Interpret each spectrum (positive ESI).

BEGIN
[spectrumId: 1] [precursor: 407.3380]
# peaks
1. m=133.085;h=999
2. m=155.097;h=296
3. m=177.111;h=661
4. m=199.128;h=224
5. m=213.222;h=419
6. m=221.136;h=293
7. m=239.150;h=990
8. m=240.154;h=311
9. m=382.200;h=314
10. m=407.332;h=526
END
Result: [M+H]+ of C22H46O6; a weak lead is Laureth-5, CCCCCCCCCCCCOCCOCCOCCOCCOCCO or something close to it. Observed at 6.7 min.

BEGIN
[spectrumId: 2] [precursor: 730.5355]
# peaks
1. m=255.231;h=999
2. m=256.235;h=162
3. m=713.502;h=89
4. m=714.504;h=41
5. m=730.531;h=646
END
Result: [M+NH4]+ of C36H72O13; probably CCCCCCCCCCCCCC(=O)OCCOCCOCCOCCOCCOCCOCCOCCOCCOCCOCCO or a near isomer. Likely class: Fatty Acyls. Confidence 0.73. Observed at 7.2 min.
Fragment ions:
  m/z 255.231 C16H31O2+
  m/z 713.502 C36H73O13+ (NH3 lost)
  m/z 730.531 C36H76NO13+ precursor
Ranked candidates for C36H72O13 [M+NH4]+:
  73% CCCCCCCCCCCCCC(=O)OCCOCCOCCOCCOCCOCCOCCOCCOCCOCCOCCO
  27% none of these

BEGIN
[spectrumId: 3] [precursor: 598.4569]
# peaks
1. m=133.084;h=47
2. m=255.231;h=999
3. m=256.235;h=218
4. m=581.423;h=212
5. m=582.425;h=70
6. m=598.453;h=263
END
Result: [M+NH4]+ of C30H60O10; probably CCCCCCCCCCCCCC(=O)OCCOCCOCCOCCOCCOCCOCCOCCO or a near isomer. Likely class: Fatty Acyls. Confidence 0.71. Observed at 7.3 min.
Fragment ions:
  m/z 133.084 C6H13O3+
  m/z 255.231 C16H31O2+
  m/z 581.423 C30H61O10+ (NH3 lost)
  m/z 598.453 C30H64NO10+ precursor
Ranked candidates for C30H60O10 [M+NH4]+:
  71% CCCCCCCCCCCCCC(=O)OCCOCCOCCOCCOCCOCCOCCOCCO
  29% none of these

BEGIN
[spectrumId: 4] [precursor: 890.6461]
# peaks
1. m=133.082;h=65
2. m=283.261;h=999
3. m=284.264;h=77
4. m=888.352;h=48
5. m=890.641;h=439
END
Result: [M+NH4]+ of C48H89O11P; a weak lead is CCCCC=CCCCCCCCC(=O)OC(CO)COP(=O)(O)OCC(COC(=O)CCCCCCCCCCCCC)OC(=O)CCCCCCCC=CCCCC or something close to it. Confidence 0.64. Observed at 8.2 min.
Fragment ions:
  m/z 283.261 C18H35O2+
  m/z 890.641 C48H93NO11P+ precursor

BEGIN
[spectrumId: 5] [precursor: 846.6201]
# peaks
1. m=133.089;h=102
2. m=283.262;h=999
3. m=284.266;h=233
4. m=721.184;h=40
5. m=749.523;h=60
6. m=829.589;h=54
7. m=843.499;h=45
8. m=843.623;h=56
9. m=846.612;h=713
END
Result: Best ion formula, uncertain: C46H89NO10P+. Confidence 0.57. Observed at 8.2 min.
Fragment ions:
  m/z 283.262 C18H35O2+
  m/z 829.589 C46H86O10P+ (NH3 lost)

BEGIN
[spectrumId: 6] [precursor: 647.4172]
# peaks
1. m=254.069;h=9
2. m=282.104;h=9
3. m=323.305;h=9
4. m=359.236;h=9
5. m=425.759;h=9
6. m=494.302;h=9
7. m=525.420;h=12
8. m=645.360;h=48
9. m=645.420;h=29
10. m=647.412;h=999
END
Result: Best ion formula, uncertain: C32H64KO10+. Another ion of the same compound would help confirm this. Observed at 8.5 min.

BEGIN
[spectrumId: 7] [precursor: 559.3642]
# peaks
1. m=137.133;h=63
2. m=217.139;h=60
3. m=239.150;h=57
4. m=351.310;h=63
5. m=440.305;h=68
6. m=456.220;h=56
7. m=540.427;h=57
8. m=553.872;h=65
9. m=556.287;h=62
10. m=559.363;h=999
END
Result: Best ion formula, uncertain: C28H56KO8+. Another ion of the same compound would help confirm this. Observed at 8.6 min.

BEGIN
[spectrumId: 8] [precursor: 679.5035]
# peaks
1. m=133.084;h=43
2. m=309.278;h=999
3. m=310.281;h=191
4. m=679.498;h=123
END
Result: [M+H]+ of C36H70O11; a weak lead is CCCCCCCCC=CCCCCCCCC(=O)OCCOCCOCCOCCOCCOCCOCCOCCOCCO or something close to it. Confidence 0.58. Observed at 8.7 min.
Fragment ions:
  m/z 133.084 C6H13O3+
  m/z 309.278 C20H37O2+
  m/z 679.498 C36H71O11+ precursor

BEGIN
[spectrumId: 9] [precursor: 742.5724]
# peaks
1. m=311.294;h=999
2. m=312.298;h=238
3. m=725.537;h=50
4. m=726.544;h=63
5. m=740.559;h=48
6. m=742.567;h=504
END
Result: [M+NH4]+ of C38H76O12; a weak lead is CCCCCCCCCCCCCCCCCC(=O)OCCOCCOCCOCCOCCOCCOCCOCCOCCOCCO or something close to it. Likely class: Fatty Acyls. Confidence 0.66. Observed at 9.4 min.
Fragment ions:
  m/z 311.294 C20H39O2+
  m/z 725.537 C38H77O12+ (NH3 lost)
  m/z 726.544 C37H76NO12+ (CH4 lost)
  m/z 742.567 C38H80NO12+ precursor
Ranked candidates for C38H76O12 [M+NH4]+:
  66% CCCCCCCCCCCCCCCCCC(=O)OCCOCCOCCOCCOCCOCCOCCOCCOCCOCCO
  34% none of these

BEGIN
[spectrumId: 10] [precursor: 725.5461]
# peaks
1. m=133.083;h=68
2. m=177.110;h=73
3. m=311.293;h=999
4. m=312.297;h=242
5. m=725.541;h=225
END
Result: Best ion formula, uncertain: C38H77O12+. Another ion of the same compound would help confirm this. Confidence 0.64. Observed at 9.5 min.
Fragment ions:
  m/z 177.110 C8H17O4+
  m/z 311.293 C20H39O2+
  m/z 725.541 C38H77O12+ precursor

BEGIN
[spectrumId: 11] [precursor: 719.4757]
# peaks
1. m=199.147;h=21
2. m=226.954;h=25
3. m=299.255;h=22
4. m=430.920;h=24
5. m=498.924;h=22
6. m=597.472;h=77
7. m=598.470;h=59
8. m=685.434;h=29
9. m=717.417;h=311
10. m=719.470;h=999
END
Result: Best ion formula, uncertain: C36H72KO11+. Another ion of the same compound would help confirm this. Observed at 9.5 min.

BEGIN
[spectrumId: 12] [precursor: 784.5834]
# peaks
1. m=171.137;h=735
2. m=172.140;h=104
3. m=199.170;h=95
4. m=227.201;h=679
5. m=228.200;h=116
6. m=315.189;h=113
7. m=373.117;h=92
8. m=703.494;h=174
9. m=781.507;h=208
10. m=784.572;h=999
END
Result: [M+NH4]+ of C40H78O13; a weak lead is CCCCCCCCCCCC(=O)OCCOCCOCCOCCOCCOCCOCCOCCOCCOCCOC(=O)CCCCCCC or something close to it. This scan alone may not settle the call. Confidence 0.51. Observed at 9.6 min.
Fragment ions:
  m/z 171.137 C10H19O2+
  m/z 199.170 C12H23O2+
  m/z 227.201 C14H27O2+
  m/z 703.494 C38H71O11+ (C2H11NO2 lost)
  m/z 784.572 C40H82NO13+ precursor
Ranked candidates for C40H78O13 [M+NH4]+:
  51% CCCCCCCCCCCC(=O)OCCOCCOCCOCCOCCOCCOCCOCCOCCOCCOC(=O)CCCCCCC
  3% CCCCCCCCCCCC(=O)OCCOCCOCCOCCOCCOCCOCCOCCOCCOCCOC(=O)C(CC)CCCC
  46% none of these

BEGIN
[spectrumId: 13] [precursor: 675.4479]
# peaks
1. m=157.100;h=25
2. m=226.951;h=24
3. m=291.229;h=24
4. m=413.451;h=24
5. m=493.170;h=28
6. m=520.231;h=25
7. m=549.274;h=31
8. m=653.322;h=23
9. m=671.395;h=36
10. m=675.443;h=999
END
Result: Ion formula C34H68KO10+; adduct and structure open. Another ion of the same compound would help confirm this. Observed at 9.6 min.

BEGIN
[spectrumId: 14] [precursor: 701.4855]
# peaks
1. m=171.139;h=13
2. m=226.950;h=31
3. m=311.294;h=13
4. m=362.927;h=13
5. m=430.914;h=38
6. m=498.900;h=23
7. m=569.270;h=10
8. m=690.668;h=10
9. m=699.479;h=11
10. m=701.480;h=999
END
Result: Best ion formula, uncertain: C36H70NaO11+. Another ion of the same compound would help confirm this. Observed at 9.7 min.

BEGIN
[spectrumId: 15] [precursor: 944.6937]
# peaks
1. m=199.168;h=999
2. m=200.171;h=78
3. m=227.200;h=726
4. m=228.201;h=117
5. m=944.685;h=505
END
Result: Ion C48H98NO16+, likely [M+NH4]+ of C48H94O16; structure open. Likely class: Glycerolipids. Confidence 0.89. Observed at 10.1 min.
Fragment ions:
  m/z 199.168 C12H23O2+
  m/z 227.200 C14H27O2+
  m/z 944.685 C48H98NO16+ precursor
Ranked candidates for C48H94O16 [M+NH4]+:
  22% CCCCCCCCCCCC(=O)OCCOCCOCCOCCOCCOCCOCCOCCOCCOCCOCCOCCOCCOC(=O)CCCCCCCCC (in silico)
  78% none of these

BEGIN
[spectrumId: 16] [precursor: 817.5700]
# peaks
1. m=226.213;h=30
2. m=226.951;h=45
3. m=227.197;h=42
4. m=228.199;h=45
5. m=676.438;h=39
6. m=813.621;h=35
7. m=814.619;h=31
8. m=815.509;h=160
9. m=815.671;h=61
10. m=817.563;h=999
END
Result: Best ion formula, uncertain: C42H82NaO13+. Another ion of the same compound would help confirm this. Observed at 10.4 min.

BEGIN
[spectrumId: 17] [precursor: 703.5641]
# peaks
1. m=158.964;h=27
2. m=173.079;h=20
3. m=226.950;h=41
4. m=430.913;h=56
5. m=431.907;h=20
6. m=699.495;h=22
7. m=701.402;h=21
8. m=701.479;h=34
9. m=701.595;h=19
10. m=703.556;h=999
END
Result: Best ion formula, uncertain: C42H80KO5+. Another ion of the same compound would help confirm this. Observed at 10.5 min.

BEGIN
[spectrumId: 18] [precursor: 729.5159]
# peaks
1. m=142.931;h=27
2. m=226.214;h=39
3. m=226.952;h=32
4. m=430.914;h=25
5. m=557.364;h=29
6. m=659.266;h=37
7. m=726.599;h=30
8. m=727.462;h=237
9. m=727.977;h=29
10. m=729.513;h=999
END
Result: Best ion formula, uncertain: C38H74NaO11+. Another ion of the same compound would help confirm this. Observed at 10.5 min.

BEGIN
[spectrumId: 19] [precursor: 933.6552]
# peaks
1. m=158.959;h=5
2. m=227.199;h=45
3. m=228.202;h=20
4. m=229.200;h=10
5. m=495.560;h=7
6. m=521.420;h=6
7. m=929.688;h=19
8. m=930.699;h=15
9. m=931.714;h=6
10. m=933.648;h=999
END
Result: [M+Na]+ of C48H94O15; a weak lead is CCCCCCCCCCCC(=O)OCCOCCOCCOCCOCCOCCOCCOCCOCCOCCOCCOCCOC(=O)CCCCCCCCCCC or something close to it. Observed at 11.0 min.

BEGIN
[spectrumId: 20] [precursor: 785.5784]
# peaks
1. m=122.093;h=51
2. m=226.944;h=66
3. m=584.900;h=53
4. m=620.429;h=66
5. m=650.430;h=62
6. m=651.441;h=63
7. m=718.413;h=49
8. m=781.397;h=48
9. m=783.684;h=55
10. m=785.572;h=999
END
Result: Best ion formula, uncertain: C42H82NaO11+. Another ion of the same compound would help confirm this. Observed at 11.8 min.

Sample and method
Sample origin: Cyanobacteria
Mass spectrometer: maXis
Preparation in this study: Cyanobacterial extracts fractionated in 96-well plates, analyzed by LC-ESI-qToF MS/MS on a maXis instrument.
This injection: method: LC-ESI-qToF MS/MS, maXis
Dataset: Cyanobacteria
